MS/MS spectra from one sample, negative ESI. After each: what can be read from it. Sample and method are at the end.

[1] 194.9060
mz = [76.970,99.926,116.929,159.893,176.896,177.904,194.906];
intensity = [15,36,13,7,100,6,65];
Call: Likely inorganic or metal-containing ion. Confidence 0.80. tR 18.5 min. Collision energy 77.

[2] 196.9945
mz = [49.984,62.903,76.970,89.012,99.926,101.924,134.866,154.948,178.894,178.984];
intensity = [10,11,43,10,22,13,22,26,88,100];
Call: Likely inorganic or metal-containing ion. Confidence 0.80. The spectrum may be mixed. tR 18.5 min. Collision energy 77.

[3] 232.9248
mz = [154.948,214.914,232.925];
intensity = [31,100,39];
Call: Likely inorganic or metal-containing ion. A better scan would help confirm this. Confidence 0.78. tR 18.5 min. Collision energy 77.

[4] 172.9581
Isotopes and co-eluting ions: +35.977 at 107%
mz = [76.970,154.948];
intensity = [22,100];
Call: Likely inorganic or metal-containing ion. Confidence 0.65. tR 18.5 min. Collision energy 77.

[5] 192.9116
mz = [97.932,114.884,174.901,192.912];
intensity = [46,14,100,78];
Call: Likely inorganic or metal-containing ion. A better scan would help confirm this. Confidence 0.78. tR 18.5 min. Collision energy 77.

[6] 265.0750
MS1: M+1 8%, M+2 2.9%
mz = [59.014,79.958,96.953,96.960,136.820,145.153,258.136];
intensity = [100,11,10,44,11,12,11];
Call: Best ion formula, uncertain: C10H17O6S-. A better scan would help confirm this. Confidence 0.87. tR 18.5 min. Collision energy 77.
Peaks: 59.014: C2H3O2- | 96.960: HO4S- (loss of C10H16O2)

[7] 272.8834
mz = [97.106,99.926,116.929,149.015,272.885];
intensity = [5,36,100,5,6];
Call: Likely inorganic or metal-containing ion. Confidence 0.65. tR 18.5 min. Collision energy 77.

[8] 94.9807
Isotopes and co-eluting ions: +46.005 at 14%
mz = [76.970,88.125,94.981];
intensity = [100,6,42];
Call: Composition CH3O3S-; not identified further. A better scan would help confirm this. Confidence 0.90. tR 18.5 min. Collision energy 77.
Peaks: 76.970: CHO2S- (loss of H2O) | 94.981: CH3O3S- (precursor)
Ranked candidates for CH4O3S [M-H]-: Methanesulfonic acid, CS(=O)(=O)O: 0.23 | C=S(=O)(O)O: 0.03 | something else: 0.74

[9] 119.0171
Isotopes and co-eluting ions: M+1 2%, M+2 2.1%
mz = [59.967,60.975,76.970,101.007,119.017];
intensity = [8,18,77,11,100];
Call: Best ion formula, uncertain: C4H7O2S-. Class: Sulfonyls. Confidence 0.51. tR 18.5 min. Collision energy 77.
Peaks: 60.975: CHOS- (loss of C3H6O) | 76.970: CHO2S- (loss of C3H6) | 101.007: C4H5OS- (loss of H2O) | 119.017: C4H7O2S- (precursor)

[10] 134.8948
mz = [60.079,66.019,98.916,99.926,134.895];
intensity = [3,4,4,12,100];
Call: Likely inorganic or metal-containing ion. A better scan would help confirm this. Confidence 0.78. tR 18.5 min. Collision energy 77.

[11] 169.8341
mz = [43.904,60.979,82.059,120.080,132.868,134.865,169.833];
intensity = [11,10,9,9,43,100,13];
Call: Likely inorganic or metal-containing ion. Confidence 0.65. tR 18.5 min. Collision energy 77.

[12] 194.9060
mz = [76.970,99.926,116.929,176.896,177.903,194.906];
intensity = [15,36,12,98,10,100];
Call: Likely inorganic or metal-containing ion. Confidence 0.80. tR 18.6 min. Collision energy 77.

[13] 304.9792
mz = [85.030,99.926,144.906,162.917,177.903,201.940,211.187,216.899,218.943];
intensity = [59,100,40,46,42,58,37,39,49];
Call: Likely inorganic or metal-containing ion. Confidence 0.80. tR 18.6 min. Collision energy 77.

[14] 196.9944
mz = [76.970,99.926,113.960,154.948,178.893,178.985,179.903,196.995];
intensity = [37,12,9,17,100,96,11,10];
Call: Likely inorganic or metal-containing ion. Confidence 0.80. The spectrum may be mixed. tR 18.6 min. Collision energy 77.

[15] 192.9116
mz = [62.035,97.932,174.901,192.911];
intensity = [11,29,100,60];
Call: Likely inorganic or metal-containing ion. Confidence 0.80. tR 18.6 min. Collision energy 77.

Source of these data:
Species: Escherichia coli
Acquired on: Thermo Orbitrap Exploris 240
Run details: strain: clinical isolate; time: 2 h; dose: 4x MIC; material: bacterial cell pellet
Title: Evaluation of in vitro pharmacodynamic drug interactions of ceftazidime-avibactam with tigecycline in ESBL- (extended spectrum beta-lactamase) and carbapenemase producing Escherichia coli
